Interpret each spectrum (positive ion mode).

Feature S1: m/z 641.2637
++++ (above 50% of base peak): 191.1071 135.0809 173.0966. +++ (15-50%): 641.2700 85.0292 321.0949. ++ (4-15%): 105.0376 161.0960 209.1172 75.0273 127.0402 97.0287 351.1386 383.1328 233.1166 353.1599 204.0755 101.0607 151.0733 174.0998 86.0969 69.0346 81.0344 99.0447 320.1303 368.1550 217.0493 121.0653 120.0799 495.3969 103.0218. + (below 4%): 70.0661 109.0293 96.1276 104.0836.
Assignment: Low-mass fragments fit 127.0402 C6H7O3+, 101.0607 C5H9O2+, 97.0287 C5H5O2+, 86.0969 C5H12N+, 85.0292 C4H5O2+. Retention time: 246 s.

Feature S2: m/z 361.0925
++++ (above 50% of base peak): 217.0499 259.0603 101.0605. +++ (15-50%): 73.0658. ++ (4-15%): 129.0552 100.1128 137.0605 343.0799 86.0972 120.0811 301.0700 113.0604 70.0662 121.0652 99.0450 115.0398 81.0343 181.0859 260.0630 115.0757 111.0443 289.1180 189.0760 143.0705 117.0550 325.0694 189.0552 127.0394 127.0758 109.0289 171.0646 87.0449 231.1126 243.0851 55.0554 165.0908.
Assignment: Low-mass fragments fit 129.0552 C6H9O3+, 127.0758 C7H11O2+, 127.0394 C6H7O3+, 120.0811 C8H10N+, 117.0550 C5H9O3+, 115.0398 C5H7O3+, 113.0604 C6H9O2+, 109.0289 C6H5O2+, 101.0605 C5H9O2+, 100.1128 C6H14N+, 99.0450 C5H7O2+, 87.0449 C4H7O2+, 86.0972 C5H12N+, 81.0343 C5H5O+, 73.0658 C4H9O+, 70.0662 C4H8N+. Retention time: 247 s.

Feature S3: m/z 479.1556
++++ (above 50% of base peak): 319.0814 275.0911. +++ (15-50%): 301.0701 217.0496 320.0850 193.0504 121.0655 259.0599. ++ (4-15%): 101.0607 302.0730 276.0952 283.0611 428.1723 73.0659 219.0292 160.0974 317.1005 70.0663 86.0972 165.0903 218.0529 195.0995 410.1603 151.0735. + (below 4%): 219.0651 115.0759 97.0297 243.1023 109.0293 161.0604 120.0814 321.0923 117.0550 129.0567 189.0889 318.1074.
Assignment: Low-mass fragments fit 160.0974 C7H14NO3+, 101.0607 C5H9O2+, 73.0659 C4H9O+. Retention time: 247 s.

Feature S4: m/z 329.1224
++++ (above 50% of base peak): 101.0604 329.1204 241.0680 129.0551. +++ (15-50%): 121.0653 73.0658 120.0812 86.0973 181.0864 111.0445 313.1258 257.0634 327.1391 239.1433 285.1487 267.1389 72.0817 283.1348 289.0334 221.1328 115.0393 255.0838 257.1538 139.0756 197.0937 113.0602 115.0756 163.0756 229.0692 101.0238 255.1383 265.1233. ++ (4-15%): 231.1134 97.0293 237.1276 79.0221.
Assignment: Low-mass fragments fit 129.0551 C6H9O3+, 120.0812 C8H10N+, 115.0393 C5H7O3+, 113.0602 C6H9O2+, 111.0445 C6H7O2+, 101.0604 C5H9O2+, 101.0238 C4H5O3+, 97.0293 C5H5O2+, 86.0973 C5H12N+, 73.0658 C4H9O+, 72.0817 C4H10N+. Often a marker: 120.0812 (phenylalanine immonium), 86.0973 (leucine or isoleucine immonium); isomers are possible. Retention time: 248 s.

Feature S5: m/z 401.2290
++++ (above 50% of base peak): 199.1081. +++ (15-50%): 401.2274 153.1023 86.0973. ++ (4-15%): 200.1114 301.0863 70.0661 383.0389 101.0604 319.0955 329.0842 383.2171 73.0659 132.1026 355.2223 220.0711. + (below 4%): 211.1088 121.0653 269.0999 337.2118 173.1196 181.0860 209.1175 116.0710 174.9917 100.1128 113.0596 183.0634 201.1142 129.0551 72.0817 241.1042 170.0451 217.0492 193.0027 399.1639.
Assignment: Tentative formulas, best first: C19H33N2O7+, score 0.68. Top candidate: [M+H]+ of C19H32N2O7. If C19H33N2O7+: fragments: 383.2171 C19H31N2O6+, 355.2223 C18H31N2O5+, 199.1081 C9H15N2O3+, 153.1023 C8H13N2O+, 132.1026 C6H14NO2+, 101.0604 C5H9O2+, 86.0973 C5H12N+, 73.0659 C4H9O+, 70.0661 C4H8N+. Retention time: 250 s.

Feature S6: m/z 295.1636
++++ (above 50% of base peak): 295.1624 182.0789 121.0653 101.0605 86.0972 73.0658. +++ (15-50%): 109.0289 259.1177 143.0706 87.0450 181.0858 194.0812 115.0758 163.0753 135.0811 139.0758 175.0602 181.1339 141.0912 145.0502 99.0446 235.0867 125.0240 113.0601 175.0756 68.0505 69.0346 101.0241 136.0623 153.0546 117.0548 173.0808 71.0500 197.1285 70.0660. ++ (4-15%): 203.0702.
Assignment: Low-mass fragments fit 117.0548 C5H9O3+, 115.0758 C6H11O2+, 113.0601 C6H9O2+, 101.0605 C5H9O2+, 101.0241 C4H5O3+, 99.0446 C5H7O2+, 87.0450 C4H7O2+, 86.0972 C5H12N+, 73.0658 C4H9O+, 71.0500 C4H7O+, 70.0660 C4H8N+, 69.0346 C4H5O+, 68.0505 C4H6N+. Often a marker: 86.0972 (leucine or isoleucine immonium), 70.0660 (proline immonium); isomers are possible. Retention time: 251 s.

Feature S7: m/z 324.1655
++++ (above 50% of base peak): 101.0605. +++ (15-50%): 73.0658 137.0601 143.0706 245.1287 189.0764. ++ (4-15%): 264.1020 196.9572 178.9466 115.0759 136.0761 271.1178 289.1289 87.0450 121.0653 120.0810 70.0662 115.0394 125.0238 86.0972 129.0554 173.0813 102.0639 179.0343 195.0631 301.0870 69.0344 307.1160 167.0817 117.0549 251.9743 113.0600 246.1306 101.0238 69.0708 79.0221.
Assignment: Tentative formulas, best first: C13H26NO8+, score 0.67. If C13H26NO8+: peaks explained: 289.1289 C13H21O7+, 271.1178 C13H19O6+, 189.0764 C8H13O5+, 173.0813 C8H13O4+, 143.0706 C7H11O3+, 137.0601 C8H9O2+, 129.0554 C6H9O3+, 125.0238 C6H5O3+, 117.0549 C5H9O3+, 115.0759 C6H11O2+, 115.0394 C5H7O3+, 113.0600 C6H9O2+, 101.0605 C5H9O2+, 101.0238 C4H5O3+, 87.0450 C4H7O2+, 73.0658 C4H9O+, 69.0708 C5H9+, 69.0344 C4H5O+. Retention time: 251 s.

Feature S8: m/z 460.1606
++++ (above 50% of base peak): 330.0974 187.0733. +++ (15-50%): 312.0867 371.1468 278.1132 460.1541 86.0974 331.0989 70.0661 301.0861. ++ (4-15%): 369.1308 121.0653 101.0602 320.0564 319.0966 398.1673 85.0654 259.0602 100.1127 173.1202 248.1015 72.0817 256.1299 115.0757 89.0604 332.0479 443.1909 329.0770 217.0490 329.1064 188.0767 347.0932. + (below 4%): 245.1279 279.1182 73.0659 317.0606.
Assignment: Low-mass fragments fit 101.0602 C5H9O2+, 100.1127 C6H14N+, 86.0974 C5H12N+, 85.0654 C5H9O+, 72.0817 C4H10N+, 70.0661 C4H8N+. Often a marker: 86.0974 (leucine or isoleucine immonium), 70.0661 (proline immonium); isomers are possible. Retention time: 251 s.

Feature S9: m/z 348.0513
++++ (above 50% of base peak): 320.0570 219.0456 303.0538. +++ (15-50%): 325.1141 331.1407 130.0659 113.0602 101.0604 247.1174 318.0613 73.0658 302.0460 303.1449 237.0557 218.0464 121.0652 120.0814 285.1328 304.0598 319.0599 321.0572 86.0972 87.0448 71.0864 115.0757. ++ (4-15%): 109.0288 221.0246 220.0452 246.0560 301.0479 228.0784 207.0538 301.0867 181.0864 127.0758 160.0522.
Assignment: Tentative formulas, best first: C14H15NNaO6S+, score 0.10. Mass differences fit CO to 320.0570, CH2O2 to 302.0460. Low-mass fragments fit 130.0659 C9H8N+, 127.0758 C7H11O2+, 120.0814 C8H10N+, 113.0602 C6H9O2+, 109.0288 C6H5O2+, 101.0604 C5H9O2+, 87.0448 C4H7O2+, 86.0972 C5H12N+, 73.0658 C4H9O+, 71.0864 C5H11+. Often a marker: 130.0659 (indole methylene), 120.0814 (phenylalanine immonium), 86.0972 (leucine or isoleucine immonium); isomers are possible. Retention time: 252 s.

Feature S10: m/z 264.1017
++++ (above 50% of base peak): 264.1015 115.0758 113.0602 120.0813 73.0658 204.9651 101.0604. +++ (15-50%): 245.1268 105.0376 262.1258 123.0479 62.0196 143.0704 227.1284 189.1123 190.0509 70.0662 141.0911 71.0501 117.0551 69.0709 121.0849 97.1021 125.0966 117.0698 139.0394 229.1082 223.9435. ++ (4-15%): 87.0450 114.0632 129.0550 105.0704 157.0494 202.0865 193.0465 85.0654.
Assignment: Tentative formulas, best first: C17H14NO2+, score 0.66; C9H18N3O4S+, score 0.15. If C17H14NO2+: assigned ions: 117.0698 C9H9+, 105.0704 C8H9+, 87.0450 C4H7O2+, 71.0501 C4H7O+. Retention time: 252 s.

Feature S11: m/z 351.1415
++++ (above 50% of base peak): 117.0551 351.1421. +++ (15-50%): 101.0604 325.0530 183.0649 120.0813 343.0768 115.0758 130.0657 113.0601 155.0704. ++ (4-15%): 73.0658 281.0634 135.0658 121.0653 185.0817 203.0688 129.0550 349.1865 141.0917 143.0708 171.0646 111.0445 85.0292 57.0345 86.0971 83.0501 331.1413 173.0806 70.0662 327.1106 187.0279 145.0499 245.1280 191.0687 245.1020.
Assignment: Low-mass fragments fit 143.0708 C7H11O3+, 141.0917 C8H13O2+, 130.0657 C9H8N+, 120.0813 C8H10N+, 117.0551 C5H9O3+, 115.0758 C6H11O2+, 113.0601 C6H9O2+, 111.0445 C6H7O2+, 101.0604 C5H9O2+, 86.0971 C5H12N+, 85.0292 C4H5O2+, 83.0501 C5H7O+, 73.0658 C4H9O+, 70.0662 C4H8N+, 57.0345 C3H5O+. Often a marker: 130.0657 (indole methylene), 120.0813 (phenylalanine immonium); isomers are possible. Retention time: 253 s.

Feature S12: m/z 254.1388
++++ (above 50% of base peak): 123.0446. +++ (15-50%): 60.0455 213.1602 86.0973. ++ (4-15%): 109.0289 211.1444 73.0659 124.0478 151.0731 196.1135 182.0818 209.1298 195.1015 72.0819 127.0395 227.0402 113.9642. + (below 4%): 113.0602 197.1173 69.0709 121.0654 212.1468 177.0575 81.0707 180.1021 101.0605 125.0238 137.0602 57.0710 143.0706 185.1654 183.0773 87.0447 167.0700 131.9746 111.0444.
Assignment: Ion formula probably C13H20NO4+. Retention time: 254 s.
Peak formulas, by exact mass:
- m/z 195.1015 C11H15O3+
- m/z 182.0818 C9H12NO3+
- m/z 127.0395 C6H7O3+
- m/z 123.0446 C7H7O2+
- m/z 109.0289 C6H5O2+
- m/z 86.0973 C5H12N+
- m/z 73.0659 C4H9O+
- m/z 72.0819 C4H10N+
- m/z 60.0455 C2H6NO+

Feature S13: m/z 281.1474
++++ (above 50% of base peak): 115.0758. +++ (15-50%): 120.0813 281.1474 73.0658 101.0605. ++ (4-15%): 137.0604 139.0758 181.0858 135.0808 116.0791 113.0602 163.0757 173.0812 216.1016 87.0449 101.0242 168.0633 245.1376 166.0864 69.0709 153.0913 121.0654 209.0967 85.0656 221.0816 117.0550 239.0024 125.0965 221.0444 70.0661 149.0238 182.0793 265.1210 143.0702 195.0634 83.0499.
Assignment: Low-mass fragments fit 115.0758 C6H11O2+, 113.0602 C6H9O2+, 101.0605 C5H9O2+, 101.0242 C4H5O3+, 87.0449 C4H7O2+, 85.0656 C5H9O+, 73.0658 C4H9O+, 69.0709 C5H9+. Retention time: 254 s.

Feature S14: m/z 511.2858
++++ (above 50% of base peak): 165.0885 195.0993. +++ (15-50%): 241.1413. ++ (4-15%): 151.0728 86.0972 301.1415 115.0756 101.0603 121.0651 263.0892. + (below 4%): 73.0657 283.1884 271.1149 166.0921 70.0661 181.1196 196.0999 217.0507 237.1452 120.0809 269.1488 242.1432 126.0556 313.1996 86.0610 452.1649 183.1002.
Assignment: Low-mass fragments fit 101.0603 C5H9O2+, 86.0972 C5H12N+. Retention time: 256 s.

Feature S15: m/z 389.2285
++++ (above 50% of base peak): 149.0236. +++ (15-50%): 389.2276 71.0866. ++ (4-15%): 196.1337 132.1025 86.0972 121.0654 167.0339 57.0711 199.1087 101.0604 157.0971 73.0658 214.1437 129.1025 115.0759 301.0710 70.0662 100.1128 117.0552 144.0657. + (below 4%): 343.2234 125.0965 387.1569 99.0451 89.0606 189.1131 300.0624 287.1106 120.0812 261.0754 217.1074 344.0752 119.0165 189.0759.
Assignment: Low-mass fragments fit 132.1025 C6H14NO2+, 101.0604 C5H9O2+, 86.0972 C5H12N+, 73.0658 C4H9O+, 71.0866 C5H11+. Retention time: 256 s.

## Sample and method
Organism or sample type: Fusarium fujikuroi
Instrument: Q Exactive
Study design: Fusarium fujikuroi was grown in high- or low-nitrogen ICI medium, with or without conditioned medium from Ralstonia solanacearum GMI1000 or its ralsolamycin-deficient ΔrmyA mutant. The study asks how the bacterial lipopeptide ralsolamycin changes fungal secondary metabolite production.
Medium: low-nitrogen ICI medium (6 mM NH4NO3)
Material: culture extract
Treatment: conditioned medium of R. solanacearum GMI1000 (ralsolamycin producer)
Title: Fusarium
